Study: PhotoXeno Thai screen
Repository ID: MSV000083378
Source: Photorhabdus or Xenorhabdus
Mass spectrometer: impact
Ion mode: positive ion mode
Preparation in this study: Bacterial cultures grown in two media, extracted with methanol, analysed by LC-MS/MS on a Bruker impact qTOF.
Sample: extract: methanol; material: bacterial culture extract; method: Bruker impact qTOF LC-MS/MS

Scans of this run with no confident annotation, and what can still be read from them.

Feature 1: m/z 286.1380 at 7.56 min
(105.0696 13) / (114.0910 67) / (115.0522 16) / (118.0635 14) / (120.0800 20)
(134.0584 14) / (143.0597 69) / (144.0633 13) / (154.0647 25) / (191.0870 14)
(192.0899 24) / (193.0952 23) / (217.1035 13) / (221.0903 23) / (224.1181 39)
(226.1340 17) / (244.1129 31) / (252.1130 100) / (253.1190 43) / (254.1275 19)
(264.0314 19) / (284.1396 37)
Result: Ion formula probably C17H20NO3+.
Peak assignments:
- 105.0696 C8H9+
- 114.0910 C6H12NO+
- 115.0522 C9H7+
- 118.0635 C8H8N+
- 120.0800 C8H10N+
- 134.0584 C8H8NO+
- 154.0647 C11H8N+

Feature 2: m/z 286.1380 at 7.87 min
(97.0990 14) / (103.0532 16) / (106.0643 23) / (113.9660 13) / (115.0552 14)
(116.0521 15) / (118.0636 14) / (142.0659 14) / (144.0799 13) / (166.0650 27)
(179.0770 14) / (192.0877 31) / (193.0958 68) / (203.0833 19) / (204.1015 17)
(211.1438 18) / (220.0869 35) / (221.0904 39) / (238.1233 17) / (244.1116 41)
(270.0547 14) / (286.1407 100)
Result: Ion formula probably C15H21NNaO3+. Another ion of the same compound would help confirm this.
Peak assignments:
- 97.0990 C7H13+
- 103.0532 C8H7+
- 106.0643 C7H8N+
- 115.0552 C9H7+
- 142.0659 C10H8N+
- 166.0650 C12H8N+
- 204.1015 C12H14NO2+
- 286.1407 precursor

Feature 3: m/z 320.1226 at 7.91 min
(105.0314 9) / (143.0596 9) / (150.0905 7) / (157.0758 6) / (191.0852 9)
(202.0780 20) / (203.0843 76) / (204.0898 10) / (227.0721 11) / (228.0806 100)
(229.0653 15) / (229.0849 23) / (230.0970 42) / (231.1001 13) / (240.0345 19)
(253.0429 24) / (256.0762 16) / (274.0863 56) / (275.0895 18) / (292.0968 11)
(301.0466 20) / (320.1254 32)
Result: Reads as metal adduct ion.

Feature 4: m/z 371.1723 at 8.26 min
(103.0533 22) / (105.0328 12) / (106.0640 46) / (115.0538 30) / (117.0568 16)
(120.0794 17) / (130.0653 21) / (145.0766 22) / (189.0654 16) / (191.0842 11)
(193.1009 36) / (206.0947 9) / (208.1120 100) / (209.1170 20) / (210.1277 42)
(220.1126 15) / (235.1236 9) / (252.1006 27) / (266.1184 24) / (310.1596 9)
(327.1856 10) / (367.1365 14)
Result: Candidate ion formulas, none certain: C24H23N2O2+ (96% of fragment height); C16H27N4O4S+ (96% of fragment height). Under C24H23N2O2+: fragment formulas: 327.1856 C23H23N2+, 310.1596 C23H20N+, 266.1184 C17H16NO2+, 252.1006 C16H14NO2+, 235.1236 C16H15N2+, 220.1126 C16H14N+, 210.1277 C15H16N+, 208.1120 C15H14N+, 206.0947 C15H12N+, 193.1009 C15H13+, 191.0842 C15H11+, 189.0654 C10H9N2O2+, 145.0766 C9H9N2+, 130.0653 C9H8N+, 120.0794 C8H10N+, 115.0538 C9H7+, 106.0640 C7H8N+, 105.0328 C7H5O+, 103.0533 C8H7+. Neutral losses: CO2 to 327.1856.

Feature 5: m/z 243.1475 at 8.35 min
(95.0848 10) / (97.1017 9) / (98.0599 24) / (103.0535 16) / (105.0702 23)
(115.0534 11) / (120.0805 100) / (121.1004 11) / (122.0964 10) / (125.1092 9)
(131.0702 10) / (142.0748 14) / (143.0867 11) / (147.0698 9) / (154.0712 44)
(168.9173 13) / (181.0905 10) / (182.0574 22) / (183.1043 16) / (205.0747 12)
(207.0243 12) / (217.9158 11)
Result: By mass alone: 122.0964 C8H12N+, 97.1017 C7H13+.

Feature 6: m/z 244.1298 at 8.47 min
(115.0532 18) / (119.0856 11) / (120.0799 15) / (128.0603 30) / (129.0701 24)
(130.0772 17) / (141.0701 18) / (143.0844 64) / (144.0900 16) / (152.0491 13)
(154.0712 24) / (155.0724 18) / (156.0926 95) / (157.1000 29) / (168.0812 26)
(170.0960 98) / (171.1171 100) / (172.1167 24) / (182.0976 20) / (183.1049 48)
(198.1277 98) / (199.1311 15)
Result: Ion C15H18NO2+, likely [M+H]+ of C15H17NO2; structure open.
Peak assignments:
- 115.0532 C9H7+
- 119.0856 C9H11+
- 120.0799 C8H10N+
- 129.0701 C10H9+
- 141.0701 C11H9+
- 143.0844 C11H11+
- 157.1000 C12H13+
- 168.0812 C12H10N+
- 170.0960 C12H12N+
- 171.1171 C13H15+
- 198.1277 C14H16N+

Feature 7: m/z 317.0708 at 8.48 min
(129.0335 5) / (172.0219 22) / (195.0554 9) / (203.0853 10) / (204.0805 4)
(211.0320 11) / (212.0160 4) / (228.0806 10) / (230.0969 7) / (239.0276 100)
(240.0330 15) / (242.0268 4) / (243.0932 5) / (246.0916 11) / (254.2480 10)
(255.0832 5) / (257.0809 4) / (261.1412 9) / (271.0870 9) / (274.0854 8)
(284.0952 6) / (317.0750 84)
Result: Ion formula probably C19H13N2OS+. Another ion of the same compound would help confirm this.
Peak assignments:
- 129.0335 C9H5O+
- 172.0219 C10H6NS+
- 203.0853 C16H11+
- 204.0805 C15H10N+
- 211.0320 C12H7N2S+
- 228.0806 C17H10N+
- 230.0969 C17H12N+
- 239.0276 C13H7N2OS+
- 246.0916 C17H12NO+
- 271.0870 C18H11N2O+
- 317.0750 precursor

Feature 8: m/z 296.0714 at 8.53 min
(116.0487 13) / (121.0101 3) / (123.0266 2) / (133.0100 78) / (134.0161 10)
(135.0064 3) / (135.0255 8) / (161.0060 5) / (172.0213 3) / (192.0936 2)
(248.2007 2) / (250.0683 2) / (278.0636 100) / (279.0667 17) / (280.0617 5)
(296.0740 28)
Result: Candidate ion formulas, none certain: C17H14NO2S+ (86% of fragment height). The first would be C17H13NO2S as [M+H]+. Under C17H14NO2S+: main product ions: 278.0636 C17H12NOS+, 161.0060 C9H5OS+, 135.0255 C8H7S+, 133.0100 C8H5S+, 116.0487 C8H6N+. Neutral losses: H2O to 278.0636.

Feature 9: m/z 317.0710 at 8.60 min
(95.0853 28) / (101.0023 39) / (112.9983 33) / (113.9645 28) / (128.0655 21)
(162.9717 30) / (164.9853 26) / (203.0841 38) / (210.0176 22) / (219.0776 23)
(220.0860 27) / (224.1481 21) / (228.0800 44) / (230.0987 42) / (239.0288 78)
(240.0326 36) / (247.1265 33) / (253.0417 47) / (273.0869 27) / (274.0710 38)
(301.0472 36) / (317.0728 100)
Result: Ion formula probably C19H13N2OS+. Another ion of the same compound would help confirm this.

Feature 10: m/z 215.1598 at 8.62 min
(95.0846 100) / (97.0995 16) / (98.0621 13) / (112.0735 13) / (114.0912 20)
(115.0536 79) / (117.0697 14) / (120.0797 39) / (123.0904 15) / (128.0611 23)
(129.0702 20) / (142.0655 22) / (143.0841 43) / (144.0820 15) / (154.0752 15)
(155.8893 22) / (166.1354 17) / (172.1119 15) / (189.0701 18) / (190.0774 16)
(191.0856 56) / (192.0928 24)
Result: No confident match or formula.

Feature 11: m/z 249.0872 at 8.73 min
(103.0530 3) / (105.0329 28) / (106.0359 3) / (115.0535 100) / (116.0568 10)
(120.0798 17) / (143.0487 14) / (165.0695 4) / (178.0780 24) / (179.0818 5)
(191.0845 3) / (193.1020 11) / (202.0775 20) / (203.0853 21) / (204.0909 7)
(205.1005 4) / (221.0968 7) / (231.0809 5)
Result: Candidate ion formulas, none certain: C17H13O2+ (79% of fragment height); C9H17N2O4S+ (87% of fragment height).

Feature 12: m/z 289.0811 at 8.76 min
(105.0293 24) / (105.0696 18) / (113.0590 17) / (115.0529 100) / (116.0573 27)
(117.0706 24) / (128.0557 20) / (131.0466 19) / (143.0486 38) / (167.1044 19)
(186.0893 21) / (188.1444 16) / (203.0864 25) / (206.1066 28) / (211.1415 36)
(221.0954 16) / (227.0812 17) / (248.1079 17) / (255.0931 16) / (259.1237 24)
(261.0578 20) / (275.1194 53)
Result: Ion formula probably C17H14NaO3+. Another ion of the same compound would help confirm this. Some main peaks are unassigned, so the spectrum may be mixed.

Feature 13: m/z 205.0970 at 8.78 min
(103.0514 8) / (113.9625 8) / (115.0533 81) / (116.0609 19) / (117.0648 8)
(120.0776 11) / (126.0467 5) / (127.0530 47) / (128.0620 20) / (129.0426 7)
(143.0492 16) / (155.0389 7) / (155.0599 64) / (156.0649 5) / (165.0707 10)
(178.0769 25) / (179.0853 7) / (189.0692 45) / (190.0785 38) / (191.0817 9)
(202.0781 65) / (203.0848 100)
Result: Ion formula probably C16H13+.
Peak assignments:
- 115.0533 C9H7+
- 127.0530 C10H7+
- 165.0707 C13H9+
- 179.0853 C14H11+
- 189.0692 C15H9+

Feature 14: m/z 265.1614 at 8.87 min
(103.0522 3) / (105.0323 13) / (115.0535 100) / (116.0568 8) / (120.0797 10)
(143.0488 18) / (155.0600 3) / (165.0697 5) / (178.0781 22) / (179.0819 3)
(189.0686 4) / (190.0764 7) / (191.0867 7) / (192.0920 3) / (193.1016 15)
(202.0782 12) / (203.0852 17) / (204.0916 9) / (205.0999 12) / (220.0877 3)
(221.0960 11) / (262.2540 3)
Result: Candidate ion formulas, none certain: C16H25OS+ (56% of fragment height).

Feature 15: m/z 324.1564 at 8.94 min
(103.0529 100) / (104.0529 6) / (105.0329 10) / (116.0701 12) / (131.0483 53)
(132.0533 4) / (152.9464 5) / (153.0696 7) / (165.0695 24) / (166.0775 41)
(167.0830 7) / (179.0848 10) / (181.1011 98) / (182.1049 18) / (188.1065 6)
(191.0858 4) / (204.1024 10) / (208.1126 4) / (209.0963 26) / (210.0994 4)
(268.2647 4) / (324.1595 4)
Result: Candidate ion formulas, none certain: C12H26N3O5S+ (94% of fragment height). By mass alone: 116.0701 C5H10NO2+.

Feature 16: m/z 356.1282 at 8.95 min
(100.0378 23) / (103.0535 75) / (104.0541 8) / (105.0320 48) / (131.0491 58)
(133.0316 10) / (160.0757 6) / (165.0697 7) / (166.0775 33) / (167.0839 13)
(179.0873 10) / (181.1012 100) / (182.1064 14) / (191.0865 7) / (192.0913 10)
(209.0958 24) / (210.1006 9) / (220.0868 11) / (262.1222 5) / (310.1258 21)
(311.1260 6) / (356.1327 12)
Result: Probably not a sample metabolite as such: calcium adduct ion, CaC16H27NO3Cl+.

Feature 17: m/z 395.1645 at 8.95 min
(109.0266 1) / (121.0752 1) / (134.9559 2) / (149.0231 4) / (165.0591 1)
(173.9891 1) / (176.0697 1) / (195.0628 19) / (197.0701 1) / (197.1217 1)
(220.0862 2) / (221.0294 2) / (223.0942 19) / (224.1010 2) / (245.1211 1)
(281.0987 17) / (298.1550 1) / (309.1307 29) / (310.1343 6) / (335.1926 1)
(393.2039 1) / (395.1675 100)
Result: Ion C18H28NaO8+, likely [M+Na]+ of C18H28O8; structure open.
Peak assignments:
- 149.0231 C8H5O3+
- 221.0294 C7H9O8+
- 395.1675 precursor
Chance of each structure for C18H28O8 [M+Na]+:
- CC1CCCC(=O)OC(C)CC(=O)OC(C)CC(=O)OC(C)CC(=O)O1 (in silico) (0.15)
- other (0.85)

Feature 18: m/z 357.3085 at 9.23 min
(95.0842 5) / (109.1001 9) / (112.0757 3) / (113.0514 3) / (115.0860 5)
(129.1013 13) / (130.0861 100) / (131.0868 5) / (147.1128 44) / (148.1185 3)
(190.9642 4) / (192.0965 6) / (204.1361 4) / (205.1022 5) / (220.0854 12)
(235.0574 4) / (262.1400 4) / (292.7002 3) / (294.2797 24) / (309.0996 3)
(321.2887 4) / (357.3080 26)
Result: [M+H]+ of C20H40N2O3; a weak lead is Lys-C14:0, CCCCCCCCCCCCCC(=O)NC(CCCCN)C(=O)O or something close to it. Likely class: Carboxylic acids and derivatives.
Peak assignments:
- 95.0842 C7H11+
- 109.1001 C8H13+
- 115.0860 C5H11N2O+
- 129.1013 C6H13N2O+
- 130.0861 C6H12NO2+
- 147.1128 C6H15N2O2+
- 294.2797 C19H36NO+
- 357.3080 precursor
Chance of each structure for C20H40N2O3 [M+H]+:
- Lys-C14:0, CCCCCCCCCCCCCC(=O)NC(CCCCN)C(=O)O (0.18)
- other (0.82)

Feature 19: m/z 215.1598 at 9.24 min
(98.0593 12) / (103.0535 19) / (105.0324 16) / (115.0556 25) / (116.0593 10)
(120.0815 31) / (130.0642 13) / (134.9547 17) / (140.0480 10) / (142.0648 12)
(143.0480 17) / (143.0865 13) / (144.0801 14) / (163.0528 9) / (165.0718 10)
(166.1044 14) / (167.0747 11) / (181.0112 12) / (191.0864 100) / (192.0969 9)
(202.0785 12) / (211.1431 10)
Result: Not annotated.

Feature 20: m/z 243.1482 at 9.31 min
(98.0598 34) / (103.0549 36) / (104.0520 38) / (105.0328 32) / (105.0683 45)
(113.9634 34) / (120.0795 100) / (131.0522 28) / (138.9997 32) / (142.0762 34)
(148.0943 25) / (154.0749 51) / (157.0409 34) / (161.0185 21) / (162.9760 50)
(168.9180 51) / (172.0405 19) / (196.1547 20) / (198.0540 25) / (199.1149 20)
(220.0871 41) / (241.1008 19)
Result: Ion formula C15H19N2O+; adduct and structure open. This scan alone may not settle the call. Some main peaks are unassigned, so the spectrum may be mixed.

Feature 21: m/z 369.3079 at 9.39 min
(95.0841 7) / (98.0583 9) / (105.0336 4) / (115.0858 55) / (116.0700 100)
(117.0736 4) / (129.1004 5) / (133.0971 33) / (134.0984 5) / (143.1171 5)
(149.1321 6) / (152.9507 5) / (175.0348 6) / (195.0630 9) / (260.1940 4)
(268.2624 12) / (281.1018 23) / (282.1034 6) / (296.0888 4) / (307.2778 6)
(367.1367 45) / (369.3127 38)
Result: A weak lead: FA 16:1 amide of ornithine, C21H40N2O3, [M+H]+.
Peak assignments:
- 95.0841 C7H11+
- 98.0583 C5H8NO+
- 115.0858 C5H11N2O+
- 116.0700 C5H10NO2+
- 129.1004 C6H13N2O+
- 133.0971 C5H13N2O2+
- 143.1171 C7H15N2O+
- 149.1321 C11H17+
- 268.2624 C17H34NO+
- 369.3127 precursor

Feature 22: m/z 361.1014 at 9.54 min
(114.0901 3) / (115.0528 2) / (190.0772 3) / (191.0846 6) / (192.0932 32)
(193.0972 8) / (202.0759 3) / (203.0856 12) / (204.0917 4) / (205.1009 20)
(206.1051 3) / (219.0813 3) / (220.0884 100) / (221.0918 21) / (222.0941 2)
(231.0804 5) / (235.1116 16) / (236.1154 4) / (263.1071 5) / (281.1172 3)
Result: Ion C20H18NaO5+, likely [M+Na]+ of C20H18O5; structure open. Another ion of the same compound would help confirm this.
Peak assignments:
- 191.0846 C15H11+
- 205.1009 C16H13+
- 231.0804 C17H11O+
- 235.1116 C17H15O+
- 263.1071 C18H15O2+
